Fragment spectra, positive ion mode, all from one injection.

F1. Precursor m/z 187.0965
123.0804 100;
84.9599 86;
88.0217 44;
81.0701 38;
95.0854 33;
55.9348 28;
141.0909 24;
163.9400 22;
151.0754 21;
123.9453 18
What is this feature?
Ion C9H15O4+, likely [M+H]+ of C9H14O4; structure open. Much of the strong signal is not assigned to this ion. Elutes at 2.2 min.

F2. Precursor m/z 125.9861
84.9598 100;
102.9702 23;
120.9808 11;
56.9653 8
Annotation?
Reads as calcium adduct ion (CaC3H4NO2+). Elutes at 2.2 min.

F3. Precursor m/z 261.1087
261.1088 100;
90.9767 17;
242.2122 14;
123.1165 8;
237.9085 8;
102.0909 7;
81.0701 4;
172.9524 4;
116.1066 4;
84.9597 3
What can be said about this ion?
Best ion formula, uncertain: C13H18NaO4+. The call may need more than this one scan. Elutes at 2.3 min.

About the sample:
MS platform: Q Exactive
Method: C18 positive ESI, Q Exactive
Run type: blank
Dataset: Amerindians UrbanizationGradient
Keywords: feces, urine, skin, urban
MassIVE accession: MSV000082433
